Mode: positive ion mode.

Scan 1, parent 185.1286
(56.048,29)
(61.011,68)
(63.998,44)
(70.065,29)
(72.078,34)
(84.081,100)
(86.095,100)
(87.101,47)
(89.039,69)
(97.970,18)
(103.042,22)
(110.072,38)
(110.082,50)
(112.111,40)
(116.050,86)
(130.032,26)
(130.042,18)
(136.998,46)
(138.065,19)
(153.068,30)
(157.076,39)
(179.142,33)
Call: C9H17N2O2+; most likely C9H16N2O2 as [M+H]+. No structure assigned. Elutes at 5.7 min.

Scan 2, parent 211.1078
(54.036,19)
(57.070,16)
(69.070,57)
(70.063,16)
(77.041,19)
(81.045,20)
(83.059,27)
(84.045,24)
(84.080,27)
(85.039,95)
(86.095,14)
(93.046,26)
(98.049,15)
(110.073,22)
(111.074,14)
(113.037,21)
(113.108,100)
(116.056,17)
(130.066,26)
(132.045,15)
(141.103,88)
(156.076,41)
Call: The ion is C10H15N2O3+. This scan alone may not settle the call. Elutes at 5.8 min.

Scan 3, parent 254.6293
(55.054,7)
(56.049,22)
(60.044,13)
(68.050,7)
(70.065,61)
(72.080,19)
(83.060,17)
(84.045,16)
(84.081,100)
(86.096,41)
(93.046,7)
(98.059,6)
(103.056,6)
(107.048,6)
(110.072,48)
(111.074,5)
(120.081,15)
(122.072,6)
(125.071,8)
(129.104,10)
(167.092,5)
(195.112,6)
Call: Not annotated. Elutes at 5.8 min.

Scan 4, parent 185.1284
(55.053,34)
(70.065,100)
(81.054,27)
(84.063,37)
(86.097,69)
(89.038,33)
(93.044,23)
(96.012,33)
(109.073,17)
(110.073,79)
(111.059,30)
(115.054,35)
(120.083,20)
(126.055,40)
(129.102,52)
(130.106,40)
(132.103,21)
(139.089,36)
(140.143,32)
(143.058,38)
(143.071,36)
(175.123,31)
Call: C9H17N2O2+; most likely C9H16N2O2 as [M+H]+. No structure assigned. Elutes at 5.8 min.

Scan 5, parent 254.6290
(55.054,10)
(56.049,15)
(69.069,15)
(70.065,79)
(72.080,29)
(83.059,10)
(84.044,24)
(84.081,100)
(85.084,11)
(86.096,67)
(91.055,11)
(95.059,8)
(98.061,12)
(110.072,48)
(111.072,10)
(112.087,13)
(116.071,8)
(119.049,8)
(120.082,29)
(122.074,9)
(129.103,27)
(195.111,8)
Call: No confident match or formula. Elutes at 5.8 min.

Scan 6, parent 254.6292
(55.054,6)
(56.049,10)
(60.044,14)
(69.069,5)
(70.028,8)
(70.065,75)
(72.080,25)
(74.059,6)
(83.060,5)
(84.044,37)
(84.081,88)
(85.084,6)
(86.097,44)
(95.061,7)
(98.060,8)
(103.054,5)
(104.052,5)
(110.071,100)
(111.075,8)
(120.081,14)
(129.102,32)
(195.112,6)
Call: No confident match or formula. Elutes at 5.8 min.

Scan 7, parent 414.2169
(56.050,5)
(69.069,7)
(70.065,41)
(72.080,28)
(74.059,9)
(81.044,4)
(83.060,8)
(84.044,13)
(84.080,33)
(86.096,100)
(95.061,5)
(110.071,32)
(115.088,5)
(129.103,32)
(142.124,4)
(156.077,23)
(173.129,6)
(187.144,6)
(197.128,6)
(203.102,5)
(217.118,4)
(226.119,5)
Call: Tentative formulas, best first: C26H28N3O2+ (85% of fragment height). Top candidate: [M+H]+ of C26H27N3O2. Assuming C26H28N3O2+: fragment formulas: 197.128 C10H17N2O2+, 187.144 C9H19N2O2+, 173.129 C8H17N2O2+, 156.077 C6H10N3O2+, 129.103 C6H13N2O+, 115.088 C5H11N2O+, 110.071 C5H8N3+, 95.061 C5H7N2+, 86.096 C5H12N+, 84.080 C5H10N+, 84.044 C4H6NO+, 83.060 C4H7N2+, 74.059 C3H8NO+, 72.080 C4H10N+, 70.065 C4H8N+, 69.069 C5H9+, 56.050 C3H6N+. Elutes at 5.8 min.

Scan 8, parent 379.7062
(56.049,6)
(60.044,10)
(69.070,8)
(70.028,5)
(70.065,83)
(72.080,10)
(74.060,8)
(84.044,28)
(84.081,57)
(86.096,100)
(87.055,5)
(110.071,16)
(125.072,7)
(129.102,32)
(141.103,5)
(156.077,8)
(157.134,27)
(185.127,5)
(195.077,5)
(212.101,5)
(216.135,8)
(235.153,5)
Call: By mass alone: 157.134 C8H17N2O+, 129.102 C6H13N2O+, 125.072 C6H9N2O+, 110.071 C5H8N3+, 87.055 C3H7N2O+, 86.096 C5H12N+, 84.081 C5H10N+, 84.044 C4H6NO+, 74.060 C3H8NO+, 72.080 C4H10N+, 70.065 C4H8N+, 70.028 C3H4NO+, 69.070 C5H9+, 56.049 C3H6N+. Often a marker: 110.071 (histidine immonium), 86.096 (leucine or isoleucine immonium), 84.081 (lysine or pipecolate immonium); isomers are possible. Elutes at 5.8 min.

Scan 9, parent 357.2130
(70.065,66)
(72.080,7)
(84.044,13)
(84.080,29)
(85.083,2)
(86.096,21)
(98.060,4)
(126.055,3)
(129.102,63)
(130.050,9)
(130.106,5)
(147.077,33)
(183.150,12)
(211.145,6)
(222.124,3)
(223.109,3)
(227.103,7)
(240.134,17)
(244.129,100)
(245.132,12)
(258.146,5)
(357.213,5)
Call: Tentatively Ile-Pro-Gln, CCC(C)C(N)C(=O)N1CCCC1C(=O)NC(CCC(N)=O)C(=O)O or a related isomer (C16H28N4O5, [M+H]+). Estimated probability 0.52. Elutes at 5.8 min.
Structure candidates for C16H28N4O5 [M+H]+, most likely first: 0.15 Leu-Pro-Gln, CC(C)CC(N)C(=O)N1CCCC1C(=O)NC(CCC(N)=O)C(=O)O | 0.12 Ile-Pro-Gln, CCC(C)C(N)C(=O)N1CCCC1C(=O)NC(CCC(N)=O)C(=O)O | 0.73 something else
Assigned peaks: m/z 357.213 precursor | m/z 244.129 C10H18N3O4+ | m/z 240.134 C11H18N3O3+ | m/z 227.103 C10H15N2O4+ | m/z 211.145 C11H19N2O2+ | m/z 183.150 C10H19N2O+ | m/z 147.077 C5H11N2O3+ | m/z 130.050 C5H8NO3+ | m/z 129.102 C6H13N2O+ | m/z 98.060 C5H8NO+ | m/z 86.096 C5H12N+ | m/z 84.080 C5H10N+ | m/z 84.044 C4H6NO+ | m/z 72.080 C4H10N+ | m/z 70.065 C4H8N+

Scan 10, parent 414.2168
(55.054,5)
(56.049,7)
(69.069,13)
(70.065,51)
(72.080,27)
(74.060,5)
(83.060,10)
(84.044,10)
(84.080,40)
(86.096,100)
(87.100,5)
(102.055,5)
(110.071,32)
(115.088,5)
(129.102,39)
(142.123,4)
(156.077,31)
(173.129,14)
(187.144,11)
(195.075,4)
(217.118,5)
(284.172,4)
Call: Tentative formulas, best first: C26H28N3O2+ (85% of fragment height). Top candidate: [M+H]+ of C26H27N3O2. Assuming C26H28N3O2+: assigned ions: 187.144 C9H19N2O2+, 173.129 C8H17N2O2+, 156.077 C6H10N3O2+, 142.123 C8H16NO+, 129.102 C6H13N2O+, 115.088 C5H11N2O+, 110.071 C5H8N3+, 102.055 C4H8NO2+, 86.096 C5H12N+, 84.080 C5H10N+, 84.044 C4H6NO+, 83.060 C4H7N2+, 74.060 C3H8NO+, 72.080 C4H10N+, 70.065 C4H8N+, 69.069 C5H9+, 56.049 C3H6N+, 55.054 C4H7+. Elutes at 5.8 min.

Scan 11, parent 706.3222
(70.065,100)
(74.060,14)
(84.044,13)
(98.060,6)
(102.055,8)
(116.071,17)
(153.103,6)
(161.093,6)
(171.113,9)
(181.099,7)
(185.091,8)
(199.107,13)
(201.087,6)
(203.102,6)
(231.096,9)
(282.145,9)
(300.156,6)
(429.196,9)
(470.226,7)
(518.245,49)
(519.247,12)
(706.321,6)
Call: By mass alone: 116.071 C5H10NO2+, 102.055 C4H8NO2+, 98.060 C5H8NO+, 84.044 C4H6NO+, 74.060 C3H8NO+, 70.065 C4H8N+. Often a marker: 70.065 (proline immonium); isomers are possible. Elutes at 5.8 min.

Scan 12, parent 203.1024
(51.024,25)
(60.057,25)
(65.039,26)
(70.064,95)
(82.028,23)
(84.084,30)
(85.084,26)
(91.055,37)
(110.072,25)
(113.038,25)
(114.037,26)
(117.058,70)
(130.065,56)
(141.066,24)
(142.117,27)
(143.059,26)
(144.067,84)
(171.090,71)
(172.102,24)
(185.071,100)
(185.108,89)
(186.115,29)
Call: Ion formula probably C8H15N2O4+. This scan alone may not settle the call. Elutes at 5.8 min.

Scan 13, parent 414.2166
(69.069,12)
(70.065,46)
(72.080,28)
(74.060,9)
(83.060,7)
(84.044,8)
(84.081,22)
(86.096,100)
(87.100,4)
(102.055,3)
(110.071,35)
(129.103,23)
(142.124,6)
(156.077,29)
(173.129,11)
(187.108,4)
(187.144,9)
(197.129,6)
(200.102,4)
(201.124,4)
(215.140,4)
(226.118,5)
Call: Tentative formulas, best first: C26H28N3O2+ (78% of fragment height). Top candidate: [M+H]+ of C26H27N3O2. Assuming C26H28N3O2+: assigned ions: 197.129 C10H17N2O2+, 187.144 C9H19N2O2+, 173.129 C8H17N2O2+, 156.077 C6H10N3O2+, 129.103 C6H13N2O+, 110.071 C5H8N3+, 86.096 C5H12N+, 84.081 C5H10N+, 84.044 C4H6NO+, 83.060 C4H7N2+, 74.060 C3H8NO+, 72.080 C4H10N+, 70.065 C4H8N+, 69.069 C5H9+. Elutes at 5.8 min.

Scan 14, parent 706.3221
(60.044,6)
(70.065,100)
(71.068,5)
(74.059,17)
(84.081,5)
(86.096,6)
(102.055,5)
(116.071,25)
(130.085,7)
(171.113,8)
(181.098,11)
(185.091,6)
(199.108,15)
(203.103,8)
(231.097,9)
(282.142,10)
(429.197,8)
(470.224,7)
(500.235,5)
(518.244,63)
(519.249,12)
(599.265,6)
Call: By mass alone: 171.113 C8H15N2O2+, 116.071 C5H10NO2+, 102.055 C4H8NO2+, 86.096 C5H12N+, 84.081 C5H10N+, 74.059 C3H8NO+, 70.065 C4H8N+. Often a marker: 70.065 (proline immonium); isomers are possible. Tentative formulas, best first: C40H44N5O7+ (100% of fragment height). Elutes at 5.8 min.

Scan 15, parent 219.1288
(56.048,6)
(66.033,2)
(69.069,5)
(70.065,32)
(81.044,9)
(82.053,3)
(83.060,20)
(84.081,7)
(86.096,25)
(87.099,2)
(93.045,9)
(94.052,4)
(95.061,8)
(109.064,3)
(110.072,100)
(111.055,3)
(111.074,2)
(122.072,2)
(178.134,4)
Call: By mass alone: 86.096 C5H12N+, 84.081 C5H10N+, 83.060 C4H7N2+, 70.065 C4H8N+. Often a marker: 86.096 (leucine or isoleucine immonium), 70.065 (proline immonium); isomers are possible. Elutes at 5.8 min.

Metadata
Source: Pseudomonas aeruginosa
Instrument: timsTOF Pro
Sample: method: reversed-phase C18 LC-MS, ESI positive, timsTOF Pro; medium: LB medium; strain: isolate ESP088; time: grown to OD600 about 2; extract: methanol; material: bacterial cell pellet
Title: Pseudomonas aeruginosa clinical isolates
